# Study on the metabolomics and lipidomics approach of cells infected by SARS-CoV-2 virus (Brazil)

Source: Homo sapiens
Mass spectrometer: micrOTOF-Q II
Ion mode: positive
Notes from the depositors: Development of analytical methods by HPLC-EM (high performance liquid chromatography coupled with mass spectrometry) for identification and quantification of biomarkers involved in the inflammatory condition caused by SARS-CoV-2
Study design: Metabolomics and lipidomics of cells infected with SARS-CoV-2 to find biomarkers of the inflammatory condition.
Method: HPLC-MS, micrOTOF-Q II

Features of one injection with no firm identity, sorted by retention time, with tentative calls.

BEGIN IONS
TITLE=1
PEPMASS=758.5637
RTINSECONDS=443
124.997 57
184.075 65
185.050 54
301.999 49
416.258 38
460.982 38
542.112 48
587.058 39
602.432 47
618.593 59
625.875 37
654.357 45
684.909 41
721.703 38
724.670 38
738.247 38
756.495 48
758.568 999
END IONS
Ion C42H81NO8P+, likely [M+H]+ of C42H80NO8P; structure open.

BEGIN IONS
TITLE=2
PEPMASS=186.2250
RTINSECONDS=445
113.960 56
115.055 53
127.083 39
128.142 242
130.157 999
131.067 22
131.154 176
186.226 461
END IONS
No confident formula. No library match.

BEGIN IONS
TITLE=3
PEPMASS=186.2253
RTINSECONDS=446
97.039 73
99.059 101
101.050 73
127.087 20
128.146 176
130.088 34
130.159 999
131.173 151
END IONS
No confident formula. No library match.

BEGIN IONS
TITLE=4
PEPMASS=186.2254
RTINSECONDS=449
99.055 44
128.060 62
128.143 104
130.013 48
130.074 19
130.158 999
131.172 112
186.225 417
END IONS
No confident formula. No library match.

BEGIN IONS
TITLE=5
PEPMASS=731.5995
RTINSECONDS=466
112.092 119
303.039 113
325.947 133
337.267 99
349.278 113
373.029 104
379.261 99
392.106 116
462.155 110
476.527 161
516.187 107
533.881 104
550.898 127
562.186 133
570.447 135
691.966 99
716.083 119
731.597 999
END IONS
Ion formula probably C41H84N2O6P+. A better scan would help confirm this.

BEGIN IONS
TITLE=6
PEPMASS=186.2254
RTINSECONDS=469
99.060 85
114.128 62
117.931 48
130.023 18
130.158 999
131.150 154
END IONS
No confident formula. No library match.

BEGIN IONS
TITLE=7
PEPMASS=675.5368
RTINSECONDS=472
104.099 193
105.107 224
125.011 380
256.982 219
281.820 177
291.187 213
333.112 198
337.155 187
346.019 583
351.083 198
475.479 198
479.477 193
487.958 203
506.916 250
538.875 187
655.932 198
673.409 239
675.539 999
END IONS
Ion formula probably C37H76N2O6P+. A better scan would help confirm this.

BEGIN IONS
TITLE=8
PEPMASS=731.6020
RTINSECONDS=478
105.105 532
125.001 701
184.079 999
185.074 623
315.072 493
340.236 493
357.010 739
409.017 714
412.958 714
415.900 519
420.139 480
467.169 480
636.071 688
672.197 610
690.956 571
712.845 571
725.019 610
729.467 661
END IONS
Ion formula probably C41H84N2O6P+.

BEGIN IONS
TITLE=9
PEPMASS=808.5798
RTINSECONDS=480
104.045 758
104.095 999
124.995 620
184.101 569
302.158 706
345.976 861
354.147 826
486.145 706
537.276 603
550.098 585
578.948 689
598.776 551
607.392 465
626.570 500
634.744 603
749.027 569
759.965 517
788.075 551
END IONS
Ion formula probably C44H84NNaO8P+. Another ion of the same compound would help confirm this. Much of the strong signal is not assigned to this ion.

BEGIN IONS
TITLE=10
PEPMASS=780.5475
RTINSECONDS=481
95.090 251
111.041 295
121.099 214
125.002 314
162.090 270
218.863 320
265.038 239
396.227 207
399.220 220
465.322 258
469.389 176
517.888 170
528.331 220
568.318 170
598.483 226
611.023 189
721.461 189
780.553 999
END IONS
Ion formula probably C42H80NNaO8P+. Another ion of the same compound would help confirm this.
Annotated peaks: m/z 111.041 C4H8NaO2+; m/z 162.090 C10H12NO+; m/z 780.553 C42H80NNaO8P+ (precursor)

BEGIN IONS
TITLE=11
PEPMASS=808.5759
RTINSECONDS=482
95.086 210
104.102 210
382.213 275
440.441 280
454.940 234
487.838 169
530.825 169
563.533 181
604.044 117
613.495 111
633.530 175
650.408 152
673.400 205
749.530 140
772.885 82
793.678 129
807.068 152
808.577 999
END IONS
Ion formula probably C44H84NNaO8P+. Another ion of the same compound would help confirm this.

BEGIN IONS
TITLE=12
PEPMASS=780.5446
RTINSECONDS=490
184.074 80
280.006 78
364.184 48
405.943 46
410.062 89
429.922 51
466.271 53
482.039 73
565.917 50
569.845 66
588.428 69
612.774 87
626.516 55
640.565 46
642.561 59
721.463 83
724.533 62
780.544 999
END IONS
Ion formula probably C42H80NNaO8P+. Another ion of the same compound would help confirm this.

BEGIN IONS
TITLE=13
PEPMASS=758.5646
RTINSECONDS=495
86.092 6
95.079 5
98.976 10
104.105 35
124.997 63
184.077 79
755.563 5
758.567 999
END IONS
The ion is C42H81NO8P+. A better scan would help confirm this.

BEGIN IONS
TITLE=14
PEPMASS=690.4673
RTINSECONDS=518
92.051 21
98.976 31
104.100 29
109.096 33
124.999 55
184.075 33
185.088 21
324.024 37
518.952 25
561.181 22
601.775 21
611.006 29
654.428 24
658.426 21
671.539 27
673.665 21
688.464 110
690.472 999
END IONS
Ion formula probably C36H69NO9P+.

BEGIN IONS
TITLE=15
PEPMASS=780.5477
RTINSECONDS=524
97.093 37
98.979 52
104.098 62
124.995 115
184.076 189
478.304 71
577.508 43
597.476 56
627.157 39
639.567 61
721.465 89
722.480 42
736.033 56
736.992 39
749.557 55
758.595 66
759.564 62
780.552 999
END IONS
Ion C44H79NO8P+, likely [M+H]+ of C44H78NO8P; structure open.
